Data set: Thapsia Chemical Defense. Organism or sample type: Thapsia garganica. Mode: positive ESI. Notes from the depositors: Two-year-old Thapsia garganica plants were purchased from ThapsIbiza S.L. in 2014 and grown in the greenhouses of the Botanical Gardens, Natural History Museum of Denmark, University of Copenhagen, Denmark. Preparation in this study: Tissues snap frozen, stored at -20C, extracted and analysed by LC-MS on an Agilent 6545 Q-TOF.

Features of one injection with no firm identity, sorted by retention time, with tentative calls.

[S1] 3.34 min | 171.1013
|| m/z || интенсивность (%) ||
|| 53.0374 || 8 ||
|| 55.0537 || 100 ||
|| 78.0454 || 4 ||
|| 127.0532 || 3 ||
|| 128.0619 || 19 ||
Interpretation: Ion C9H15O3+, likely [M+H]+ of C9H14O3; structure open.
Peaks:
- 53.0374 C4H5+ (C5H10O3 lost)
- 55.0537 C4H7+ (C5H8O3 lost)

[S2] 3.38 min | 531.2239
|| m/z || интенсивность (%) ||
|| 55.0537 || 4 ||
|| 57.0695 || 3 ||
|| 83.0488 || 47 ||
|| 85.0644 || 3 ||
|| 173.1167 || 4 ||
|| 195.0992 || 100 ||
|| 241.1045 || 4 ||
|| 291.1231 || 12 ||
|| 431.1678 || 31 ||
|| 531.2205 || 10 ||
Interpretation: [M+Na]+ of C26H36O10; a weak lead is CC=C(C)C(=O)OC(c1cc(OC)c2c(c1)OCO2)C(C)OC(=O)C(C)(O)C(C)OC(=O)CC(C)C or something close to it.
Peaks:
- 83.0488 C5H7O+
- 195.0992 C9H16NaO3+
- 291.1231 C16H19O5+
- 531.2205 C26H36NaO10+ precursor
Structure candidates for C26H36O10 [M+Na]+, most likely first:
- 0.37 CC=C(C)C(=O)OC(c1cc(OC)c2c(c1)OCO2)C(C)OC(=O)C(C)(O)C(C)OC(=O)CC(C)C
- 0.26 CC=C(C)C(=O)OC(c1cc(OC)c2c(c1)OCO2)C(C)OC(=O)C(C)(O)C(C)OC(=O)C(C)CC
- 0.07 COc1cc(C(OC(=O)C=C(C)C)C(C)OC(=O)C(C)(O)C(C)OC(=O)CC(C)C)cc2c1OCO2
- 0.30 none of these

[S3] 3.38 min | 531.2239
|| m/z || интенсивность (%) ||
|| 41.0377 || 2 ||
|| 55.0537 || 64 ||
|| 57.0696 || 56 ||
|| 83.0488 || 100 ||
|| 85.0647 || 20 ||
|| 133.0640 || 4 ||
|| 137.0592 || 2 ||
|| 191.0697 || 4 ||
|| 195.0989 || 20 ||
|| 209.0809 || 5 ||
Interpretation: [M+Na]+ of C26H36O10; a weak lead is CC=C(C)C(=O)OC(c1cc(OC)c2c(c1)OCO2)C(C)OC(=O)C(C)(O)C(C)OC(=O)CC(C)C or something close to it.
Peaks:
- 55.0537 C4H7+
- 57.0696 C4H9+
- 83.0488 C5H7O+
- 85.0647 C5H9O+
- 195.0989 C9H16NaO3+
- 209.0809 C11H13O4+
Structure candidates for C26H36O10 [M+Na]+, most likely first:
- 0.34 CC=C(C)C(=O)OC(c1cc(OC)c2c(c1)OCO2)C(C)OC(=O)C(C)(O)C(C)OC(=O)CC(C)C
- 0.15 CC=C(C)C(=O)OC(c1cc(OC)c2c(c1)OCO2)C(C)OC(=O)C(C)(O)C(C)OC(=O)C(C)CC
- 0.05 COc1cc(C(OC(=O)C=C(C)C)C(C)OC(=O)C(C)(O)C(C)OC(=O)CC(C)C)cc2c1OCO2
- 0.46 none of these
